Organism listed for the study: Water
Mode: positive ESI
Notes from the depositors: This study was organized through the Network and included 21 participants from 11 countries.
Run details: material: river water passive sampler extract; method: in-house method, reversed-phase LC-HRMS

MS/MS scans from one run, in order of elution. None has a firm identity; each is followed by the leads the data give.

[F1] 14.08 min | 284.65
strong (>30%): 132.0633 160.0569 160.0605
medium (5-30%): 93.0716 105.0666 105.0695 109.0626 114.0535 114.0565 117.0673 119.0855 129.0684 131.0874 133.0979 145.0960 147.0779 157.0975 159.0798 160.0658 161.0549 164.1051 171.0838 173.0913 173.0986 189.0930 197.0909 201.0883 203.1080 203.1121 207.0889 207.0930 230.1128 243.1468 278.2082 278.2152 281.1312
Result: Unknown.

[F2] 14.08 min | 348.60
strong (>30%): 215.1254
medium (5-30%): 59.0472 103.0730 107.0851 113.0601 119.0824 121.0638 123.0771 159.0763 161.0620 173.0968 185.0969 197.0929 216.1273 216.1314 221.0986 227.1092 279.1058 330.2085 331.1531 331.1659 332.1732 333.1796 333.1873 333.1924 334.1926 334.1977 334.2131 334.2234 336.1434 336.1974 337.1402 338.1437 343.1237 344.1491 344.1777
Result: Small ions: 113.0601 C6H9O2+.

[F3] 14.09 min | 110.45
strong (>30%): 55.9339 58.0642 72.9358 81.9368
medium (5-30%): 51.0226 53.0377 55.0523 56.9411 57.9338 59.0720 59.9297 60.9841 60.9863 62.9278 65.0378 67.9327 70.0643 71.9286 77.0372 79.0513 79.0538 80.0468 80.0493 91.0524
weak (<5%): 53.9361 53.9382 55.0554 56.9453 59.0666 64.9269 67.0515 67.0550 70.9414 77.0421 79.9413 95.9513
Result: Not annotated.

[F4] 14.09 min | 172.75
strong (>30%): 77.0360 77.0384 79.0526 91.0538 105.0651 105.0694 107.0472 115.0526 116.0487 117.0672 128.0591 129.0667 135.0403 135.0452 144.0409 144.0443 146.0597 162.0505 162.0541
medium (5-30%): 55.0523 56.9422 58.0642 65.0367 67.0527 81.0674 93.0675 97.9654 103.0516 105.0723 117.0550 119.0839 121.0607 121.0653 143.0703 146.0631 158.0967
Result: Not annotated.

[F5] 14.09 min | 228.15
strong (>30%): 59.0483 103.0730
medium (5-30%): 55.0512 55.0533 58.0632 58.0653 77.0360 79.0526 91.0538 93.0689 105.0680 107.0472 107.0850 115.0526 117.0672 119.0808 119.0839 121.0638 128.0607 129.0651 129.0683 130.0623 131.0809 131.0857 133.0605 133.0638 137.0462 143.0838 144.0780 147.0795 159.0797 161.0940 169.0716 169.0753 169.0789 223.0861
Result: Small ions: 58.0653 C3H8N+.

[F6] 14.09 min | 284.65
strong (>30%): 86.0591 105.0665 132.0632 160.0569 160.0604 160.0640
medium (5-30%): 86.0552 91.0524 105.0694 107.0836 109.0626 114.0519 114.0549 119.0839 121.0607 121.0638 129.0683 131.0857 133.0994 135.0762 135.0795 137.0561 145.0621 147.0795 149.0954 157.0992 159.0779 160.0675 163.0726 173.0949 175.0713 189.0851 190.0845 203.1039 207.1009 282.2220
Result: No annotation.

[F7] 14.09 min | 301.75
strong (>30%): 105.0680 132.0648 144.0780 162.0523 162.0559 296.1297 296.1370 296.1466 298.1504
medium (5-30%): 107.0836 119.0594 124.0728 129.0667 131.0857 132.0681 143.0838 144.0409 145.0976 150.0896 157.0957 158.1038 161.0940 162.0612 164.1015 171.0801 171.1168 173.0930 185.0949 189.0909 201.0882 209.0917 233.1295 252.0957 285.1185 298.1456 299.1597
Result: No confident match or formula.

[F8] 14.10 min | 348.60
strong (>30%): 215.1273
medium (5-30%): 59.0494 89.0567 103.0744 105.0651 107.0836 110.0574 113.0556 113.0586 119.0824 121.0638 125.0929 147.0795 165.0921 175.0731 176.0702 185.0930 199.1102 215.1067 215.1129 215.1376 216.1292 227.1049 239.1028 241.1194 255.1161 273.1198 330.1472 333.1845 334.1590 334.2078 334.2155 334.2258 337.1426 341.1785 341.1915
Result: Small ions: 59.0494 C3H7O+.

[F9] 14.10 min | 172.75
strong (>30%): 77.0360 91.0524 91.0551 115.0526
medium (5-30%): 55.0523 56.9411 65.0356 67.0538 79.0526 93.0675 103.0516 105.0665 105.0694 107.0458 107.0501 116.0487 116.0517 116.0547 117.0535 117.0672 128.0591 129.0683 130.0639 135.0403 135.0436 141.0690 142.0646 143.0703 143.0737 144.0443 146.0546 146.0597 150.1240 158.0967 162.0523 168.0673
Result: Not annotated.

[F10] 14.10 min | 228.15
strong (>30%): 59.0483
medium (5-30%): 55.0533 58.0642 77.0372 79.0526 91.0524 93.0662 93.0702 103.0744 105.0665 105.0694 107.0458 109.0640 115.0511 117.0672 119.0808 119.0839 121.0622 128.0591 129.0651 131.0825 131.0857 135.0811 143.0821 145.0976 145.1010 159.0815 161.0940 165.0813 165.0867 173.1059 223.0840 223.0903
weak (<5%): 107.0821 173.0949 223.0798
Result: Small ions: 93.0702 C7H9+.

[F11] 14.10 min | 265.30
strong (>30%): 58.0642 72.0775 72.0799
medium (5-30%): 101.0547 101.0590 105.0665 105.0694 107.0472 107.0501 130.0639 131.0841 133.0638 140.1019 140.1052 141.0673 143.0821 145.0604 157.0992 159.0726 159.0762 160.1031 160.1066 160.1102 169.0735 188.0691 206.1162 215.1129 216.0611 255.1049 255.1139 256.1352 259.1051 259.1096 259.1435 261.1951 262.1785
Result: Unknown.

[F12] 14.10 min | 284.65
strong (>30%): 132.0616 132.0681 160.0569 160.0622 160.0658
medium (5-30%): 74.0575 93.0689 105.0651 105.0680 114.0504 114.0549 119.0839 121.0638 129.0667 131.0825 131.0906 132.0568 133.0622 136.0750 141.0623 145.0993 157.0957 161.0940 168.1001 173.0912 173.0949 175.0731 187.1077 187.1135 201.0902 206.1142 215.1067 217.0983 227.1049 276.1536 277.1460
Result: No annotation.

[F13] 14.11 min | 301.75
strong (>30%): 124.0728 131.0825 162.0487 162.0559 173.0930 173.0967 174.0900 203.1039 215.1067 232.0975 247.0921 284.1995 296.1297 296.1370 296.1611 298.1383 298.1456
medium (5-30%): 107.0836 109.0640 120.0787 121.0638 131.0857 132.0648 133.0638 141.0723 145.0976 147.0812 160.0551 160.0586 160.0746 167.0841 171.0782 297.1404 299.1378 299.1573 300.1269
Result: No confident match or formula.

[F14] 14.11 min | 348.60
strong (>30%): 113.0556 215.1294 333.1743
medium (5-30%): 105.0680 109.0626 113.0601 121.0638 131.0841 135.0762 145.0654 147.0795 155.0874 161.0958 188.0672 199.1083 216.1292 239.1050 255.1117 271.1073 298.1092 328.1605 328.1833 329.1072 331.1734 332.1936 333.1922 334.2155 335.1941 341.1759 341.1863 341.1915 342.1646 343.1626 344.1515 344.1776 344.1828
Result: Small ions: 113.0601 C6H9O2+.

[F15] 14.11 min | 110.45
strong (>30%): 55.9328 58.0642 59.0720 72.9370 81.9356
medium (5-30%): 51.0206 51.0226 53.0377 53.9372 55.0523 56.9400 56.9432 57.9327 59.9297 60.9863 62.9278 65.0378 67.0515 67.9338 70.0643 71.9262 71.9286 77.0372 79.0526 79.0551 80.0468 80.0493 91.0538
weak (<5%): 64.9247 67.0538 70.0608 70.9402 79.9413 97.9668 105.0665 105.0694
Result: Unknown.

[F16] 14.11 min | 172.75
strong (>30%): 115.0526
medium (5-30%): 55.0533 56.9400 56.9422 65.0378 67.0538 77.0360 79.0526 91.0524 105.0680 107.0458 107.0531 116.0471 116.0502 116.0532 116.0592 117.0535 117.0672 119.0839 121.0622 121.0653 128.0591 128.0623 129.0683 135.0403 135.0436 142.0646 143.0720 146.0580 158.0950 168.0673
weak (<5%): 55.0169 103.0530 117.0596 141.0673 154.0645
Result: No confident match or formula.
